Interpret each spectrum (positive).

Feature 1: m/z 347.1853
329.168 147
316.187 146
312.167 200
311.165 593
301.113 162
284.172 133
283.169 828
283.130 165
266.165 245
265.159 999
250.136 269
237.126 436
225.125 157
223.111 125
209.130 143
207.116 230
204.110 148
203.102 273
Ion C20H27O5+, likely [M+H]+ of C20H26O5; structure open. It comes off at 3.7 min.

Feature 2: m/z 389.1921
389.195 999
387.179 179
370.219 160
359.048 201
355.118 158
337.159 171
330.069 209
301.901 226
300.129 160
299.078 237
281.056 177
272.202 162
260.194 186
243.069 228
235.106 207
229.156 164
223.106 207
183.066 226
Best ion formula, uncertain: C20H30NaO6+. A better scan would help confirm this. Some main peaks are unassigned, so the spectrum may be mixed. It comes off at 3.8 min.

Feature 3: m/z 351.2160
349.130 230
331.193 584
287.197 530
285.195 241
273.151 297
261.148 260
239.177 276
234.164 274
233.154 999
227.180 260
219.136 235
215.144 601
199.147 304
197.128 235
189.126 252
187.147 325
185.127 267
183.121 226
Ion C20H31O5+, likely [M+H]+ of C20H30O5; structure open. It comes off at 4.0 min.

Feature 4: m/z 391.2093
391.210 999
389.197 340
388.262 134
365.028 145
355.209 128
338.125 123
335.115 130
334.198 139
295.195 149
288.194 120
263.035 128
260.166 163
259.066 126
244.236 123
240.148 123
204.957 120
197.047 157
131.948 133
Best ion formula, uncertain: C20H32NaO6+. A better scan would help confirm this. Some main peaks are unassigned, so the spectrum may be mixed. It comes off at 4.0 min.

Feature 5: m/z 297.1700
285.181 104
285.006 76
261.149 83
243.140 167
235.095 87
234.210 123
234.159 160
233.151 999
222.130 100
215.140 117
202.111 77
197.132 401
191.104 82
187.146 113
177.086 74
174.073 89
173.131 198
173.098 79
Composition C16H25O5+; not identified further. A better scan would help confirm this. It comes off at 4.1 min.

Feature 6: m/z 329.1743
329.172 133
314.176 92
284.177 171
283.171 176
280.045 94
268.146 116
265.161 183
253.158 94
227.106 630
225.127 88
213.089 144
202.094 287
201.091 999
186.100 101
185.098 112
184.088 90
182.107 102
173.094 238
Ion C20H25O4+, likely [M+H]+ of C20H24O4; structure open. Estimated probability 0.81. It comes off at 4.2 min.
Assigned peaks: 329.172 precursor; 284.177 C19H24O2+•; 268.146 C18H20O2+•; 253.158 C18H21O+; 227.106 C15H15O2+; 225.127 C16H17O+; 201.091 C13H13O2+

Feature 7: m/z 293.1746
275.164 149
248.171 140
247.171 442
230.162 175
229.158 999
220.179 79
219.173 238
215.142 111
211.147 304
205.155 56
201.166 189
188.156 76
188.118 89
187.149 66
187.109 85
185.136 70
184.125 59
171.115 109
Ion C17H25O4+, likely [M+H]+ of C17H24O4; structure open. Estimated probability 0.76. It comes off at 4.3 min.
Assigned peaks: 275.164 C17H23O3+; 229.158 C16H21O+; 215.142 C15H19O+; 211.147 C16H19+

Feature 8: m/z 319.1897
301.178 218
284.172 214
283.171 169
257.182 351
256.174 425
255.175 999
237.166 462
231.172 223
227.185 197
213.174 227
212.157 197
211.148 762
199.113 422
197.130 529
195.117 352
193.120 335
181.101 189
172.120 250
Composition C19H27O4+; not identified further. Some main peaks are unassigned, so the spectrum may be mixed. It comes off at 4.3 min.

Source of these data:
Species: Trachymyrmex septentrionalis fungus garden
Acquired on: maXis
Extract: dichloromethane/methanol
Method: C18 reversed phase, ESI, maXis Q-TOF
Material: fungus garden
Data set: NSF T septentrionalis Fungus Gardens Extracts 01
